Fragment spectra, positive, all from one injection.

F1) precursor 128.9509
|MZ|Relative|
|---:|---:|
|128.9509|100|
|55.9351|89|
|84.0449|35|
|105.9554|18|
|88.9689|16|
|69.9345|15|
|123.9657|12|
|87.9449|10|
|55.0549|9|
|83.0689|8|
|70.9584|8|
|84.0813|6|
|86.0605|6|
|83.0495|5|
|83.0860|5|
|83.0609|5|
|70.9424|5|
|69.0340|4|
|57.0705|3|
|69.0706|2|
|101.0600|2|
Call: Ion formula probably C2H3Cl2O2+. Some main peaks are unassigned, so the spectrum may be mixed. Retention 1.3 min.

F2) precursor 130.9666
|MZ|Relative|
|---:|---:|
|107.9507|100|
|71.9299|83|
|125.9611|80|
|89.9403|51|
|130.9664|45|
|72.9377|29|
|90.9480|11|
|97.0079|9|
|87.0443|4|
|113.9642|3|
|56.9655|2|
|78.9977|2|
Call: Reads as inorganic or metal-containing ion. Retention 1.3 min.

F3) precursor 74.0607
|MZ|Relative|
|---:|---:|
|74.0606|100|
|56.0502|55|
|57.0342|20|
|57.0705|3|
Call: Ion formula probably C3H8NO+. Retention 1.3 min.
Peak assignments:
  56.0502: C3H6N+
  57.0342: C3H5O+
  74.0606: precursor
Ranked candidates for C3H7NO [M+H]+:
  2-aminoprop-2-en-1-ol, C=C(N)CO (15%)
  N-Methylacetamide, CNC(C)=O (11%)
  Propanamide, CCC(N)=O (9%)
  3-aminoprop-2-en-1-ol, NC=CCO (8%)
  Aminoacetone, CC(=O)CN (7%)
  not listed (50%)

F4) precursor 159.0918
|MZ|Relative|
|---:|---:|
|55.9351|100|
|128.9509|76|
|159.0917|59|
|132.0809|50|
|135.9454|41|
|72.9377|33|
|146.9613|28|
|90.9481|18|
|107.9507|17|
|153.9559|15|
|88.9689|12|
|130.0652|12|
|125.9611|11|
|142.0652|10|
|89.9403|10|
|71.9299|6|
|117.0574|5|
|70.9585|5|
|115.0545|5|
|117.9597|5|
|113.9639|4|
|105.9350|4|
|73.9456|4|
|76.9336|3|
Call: Reads as inorganic or metal-containing ion. Retention 1.3 min.

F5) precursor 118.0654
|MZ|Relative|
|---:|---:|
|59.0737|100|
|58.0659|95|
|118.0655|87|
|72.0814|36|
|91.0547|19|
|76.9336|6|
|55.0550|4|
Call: The ion is C8H8N+. Retention 1.3 min.

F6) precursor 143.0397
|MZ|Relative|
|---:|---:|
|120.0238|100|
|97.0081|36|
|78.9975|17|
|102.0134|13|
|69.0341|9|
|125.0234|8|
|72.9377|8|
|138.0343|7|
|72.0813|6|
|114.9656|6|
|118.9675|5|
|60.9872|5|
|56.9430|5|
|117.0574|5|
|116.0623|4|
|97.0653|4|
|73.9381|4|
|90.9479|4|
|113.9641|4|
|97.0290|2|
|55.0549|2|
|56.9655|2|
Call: Small ions: 69.0341 C4H5O+. Retention 1.3 min.

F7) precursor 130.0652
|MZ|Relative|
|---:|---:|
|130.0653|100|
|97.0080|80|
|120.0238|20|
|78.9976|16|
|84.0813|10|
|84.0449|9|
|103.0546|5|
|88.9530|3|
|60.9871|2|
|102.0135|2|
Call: The ion is C9H8N+. Some main peaks are unassigned, so the spectrum may be mixed. Retention 1.3 min.

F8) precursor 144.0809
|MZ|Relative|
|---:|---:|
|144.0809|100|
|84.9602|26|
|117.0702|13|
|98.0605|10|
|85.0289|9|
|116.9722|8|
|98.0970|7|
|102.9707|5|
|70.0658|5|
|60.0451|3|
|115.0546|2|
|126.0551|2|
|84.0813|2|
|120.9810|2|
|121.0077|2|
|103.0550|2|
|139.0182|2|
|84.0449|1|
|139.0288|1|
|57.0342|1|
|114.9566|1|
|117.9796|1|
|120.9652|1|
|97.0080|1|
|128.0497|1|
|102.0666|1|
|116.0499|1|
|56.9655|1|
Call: Ion formula probably C10H10N+. May be an in-source fragment. Retention 1.3 min.

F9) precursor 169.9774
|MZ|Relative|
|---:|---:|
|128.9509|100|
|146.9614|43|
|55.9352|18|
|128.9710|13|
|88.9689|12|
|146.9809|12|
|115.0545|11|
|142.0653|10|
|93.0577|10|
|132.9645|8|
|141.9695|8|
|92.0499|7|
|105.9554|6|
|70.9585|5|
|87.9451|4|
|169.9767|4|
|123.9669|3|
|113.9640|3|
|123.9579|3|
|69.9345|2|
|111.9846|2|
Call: Reads as inorganic or metal-containing ion. Retention 1.3 min.

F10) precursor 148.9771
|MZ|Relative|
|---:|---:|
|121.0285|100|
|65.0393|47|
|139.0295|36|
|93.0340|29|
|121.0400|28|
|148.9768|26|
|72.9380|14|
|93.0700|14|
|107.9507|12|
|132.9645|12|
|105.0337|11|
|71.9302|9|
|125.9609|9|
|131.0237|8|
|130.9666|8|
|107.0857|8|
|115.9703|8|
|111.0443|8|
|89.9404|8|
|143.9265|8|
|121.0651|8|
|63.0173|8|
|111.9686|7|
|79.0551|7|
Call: Unassigned. Retention 1.3 min.

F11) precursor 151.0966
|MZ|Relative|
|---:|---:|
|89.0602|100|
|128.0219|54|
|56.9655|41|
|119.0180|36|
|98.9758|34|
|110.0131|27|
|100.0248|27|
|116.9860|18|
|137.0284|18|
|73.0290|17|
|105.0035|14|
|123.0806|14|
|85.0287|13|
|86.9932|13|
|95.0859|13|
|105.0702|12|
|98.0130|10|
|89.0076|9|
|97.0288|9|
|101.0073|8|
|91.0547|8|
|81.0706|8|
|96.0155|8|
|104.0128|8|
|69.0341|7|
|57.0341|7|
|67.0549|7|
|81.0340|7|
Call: Likely Triethylene glycol, OCCOCCOCCO (C6H14O4, [M+H]+). Some main peaks are unassigned, so the spectrum may be mixed. Retention 1.3 min.

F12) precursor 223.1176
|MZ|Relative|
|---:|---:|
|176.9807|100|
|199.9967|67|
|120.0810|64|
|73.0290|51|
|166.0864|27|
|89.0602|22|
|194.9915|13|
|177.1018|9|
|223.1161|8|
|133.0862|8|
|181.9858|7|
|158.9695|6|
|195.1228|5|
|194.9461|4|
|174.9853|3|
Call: Small ions: 133.0862 C6H13O3+, 120.0810 C8H10N+, 89.0602 C4H9O2+, 73.0290 C3H5O2+. Often a marker: 120.0810 (phenylalanine immonium), 89.0602 (polyethylene glycol unit); isomers are possible. Retention 1.4 min.

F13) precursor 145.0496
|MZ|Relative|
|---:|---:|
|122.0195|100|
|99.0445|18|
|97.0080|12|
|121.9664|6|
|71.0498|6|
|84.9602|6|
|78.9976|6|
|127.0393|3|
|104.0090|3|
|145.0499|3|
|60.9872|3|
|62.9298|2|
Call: The ion is C6H9O4+. Some main peaks are unassigned, so the spectrum may be mixed. Retention 1.4 min.

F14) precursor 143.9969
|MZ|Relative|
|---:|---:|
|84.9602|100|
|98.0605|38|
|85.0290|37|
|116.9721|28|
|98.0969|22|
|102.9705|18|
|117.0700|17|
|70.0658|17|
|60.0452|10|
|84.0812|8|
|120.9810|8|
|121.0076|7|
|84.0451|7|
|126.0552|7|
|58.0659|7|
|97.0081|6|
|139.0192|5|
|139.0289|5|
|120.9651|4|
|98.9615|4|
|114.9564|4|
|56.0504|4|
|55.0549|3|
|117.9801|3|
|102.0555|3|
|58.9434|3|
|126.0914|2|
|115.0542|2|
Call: Reads as inorganic or metal-containing ion. This scan alone may not settle the call. Retention 1.4 min.

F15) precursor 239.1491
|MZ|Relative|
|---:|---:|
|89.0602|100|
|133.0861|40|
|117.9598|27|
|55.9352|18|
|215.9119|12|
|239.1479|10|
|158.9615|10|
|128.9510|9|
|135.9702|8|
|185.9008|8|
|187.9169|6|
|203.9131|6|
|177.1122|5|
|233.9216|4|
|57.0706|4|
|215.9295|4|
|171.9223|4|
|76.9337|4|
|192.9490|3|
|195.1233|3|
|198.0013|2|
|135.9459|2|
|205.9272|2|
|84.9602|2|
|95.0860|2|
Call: Likely pentaethylene glycol, OCCOCCOCCOCCOCCO (C10H22O6, [M+H]+). Class: Organooxygen compounds. Retention 1.4 min.
Peak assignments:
  57.0706: C4H9+
  89.0602: C4H9O2+ (piece *CCOCCO)
  133.0861: C6H13O3+ (piece *CCOCCOCCO)
  177.1122: C8H17O4+ (piece *CCOCCOCCOCCO)
  239.1479: precursor
Ranked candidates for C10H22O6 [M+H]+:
  pentaethylene glycol, OCCOCCOCCOCCOCCO (80%)
  not listed (20%)

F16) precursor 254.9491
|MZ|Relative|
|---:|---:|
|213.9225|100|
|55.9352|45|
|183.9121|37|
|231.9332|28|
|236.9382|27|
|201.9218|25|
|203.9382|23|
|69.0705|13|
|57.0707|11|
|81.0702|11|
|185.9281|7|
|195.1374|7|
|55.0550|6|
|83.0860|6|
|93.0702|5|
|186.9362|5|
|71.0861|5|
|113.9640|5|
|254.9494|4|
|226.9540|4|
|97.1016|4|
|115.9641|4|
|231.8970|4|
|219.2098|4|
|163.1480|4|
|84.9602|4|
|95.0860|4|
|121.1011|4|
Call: Likely iron adduct ion: FeC7H6N3O2Cl+. Retention 1.4 min.

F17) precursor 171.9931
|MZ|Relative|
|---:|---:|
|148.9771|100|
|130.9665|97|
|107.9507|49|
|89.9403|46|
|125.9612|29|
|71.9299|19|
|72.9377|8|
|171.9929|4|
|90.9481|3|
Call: Reads as inorganic or metal-containing ion. Retention 1.4 min.

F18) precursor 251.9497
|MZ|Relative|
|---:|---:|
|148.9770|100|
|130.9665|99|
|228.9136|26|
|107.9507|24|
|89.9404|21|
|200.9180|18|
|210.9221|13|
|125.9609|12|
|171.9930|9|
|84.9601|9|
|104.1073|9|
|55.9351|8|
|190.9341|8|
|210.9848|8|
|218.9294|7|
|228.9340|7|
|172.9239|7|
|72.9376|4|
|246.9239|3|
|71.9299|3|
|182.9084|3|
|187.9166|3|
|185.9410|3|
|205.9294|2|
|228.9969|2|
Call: Reads as inorganic or metal-containing ion. Retention 1.4 min.

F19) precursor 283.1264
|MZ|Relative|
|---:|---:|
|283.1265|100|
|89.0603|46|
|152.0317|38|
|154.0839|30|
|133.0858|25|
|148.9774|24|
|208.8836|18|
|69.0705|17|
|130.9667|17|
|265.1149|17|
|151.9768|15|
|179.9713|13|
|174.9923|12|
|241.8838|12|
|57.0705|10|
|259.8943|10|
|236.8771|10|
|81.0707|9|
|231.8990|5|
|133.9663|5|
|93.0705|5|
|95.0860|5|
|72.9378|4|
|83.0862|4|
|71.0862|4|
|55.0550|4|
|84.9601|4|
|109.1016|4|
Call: [M+Na]+ of C11H20N2O5; a weak lead is gamma-Glutamylleucine, CC(C)CC(NC(=O)CCC(N)C(=O)O)C(=O)O or something close to it. This ion alone may not settle the call. Retention 1.4 min.
Peak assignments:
  55.0550: C4H7+
  57.0705: C4H9+
  69.0705: C5H9+
  71.0862: C5H11+
  81.0707: C6H9+
  83.0862: C6H11+
  89.0603: C4H9O2+
  93.0705: C7H9+
  95.0860: C7H11+
  109.1016: C8H13+
  133.0858: C6H13O3+
  152.0317: C5H7NNaO3+
  154.0839: C6H13NNaO2+
  283.1265: precursor

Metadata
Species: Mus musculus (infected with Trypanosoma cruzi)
Acquired on: Q Exactive
Study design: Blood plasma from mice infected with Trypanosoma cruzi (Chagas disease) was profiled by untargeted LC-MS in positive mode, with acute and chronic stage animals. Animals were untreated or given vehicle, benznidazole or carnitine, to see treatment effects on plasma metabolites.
Latitude and longitude as deposited: 35.19 N, 97.44 W
Health: acute Chagas disease
Material: blood plasma
Extract: methanol (100%)
Treatment: benznidazole
Method: polar C18, positive mode, Q Exactive
Data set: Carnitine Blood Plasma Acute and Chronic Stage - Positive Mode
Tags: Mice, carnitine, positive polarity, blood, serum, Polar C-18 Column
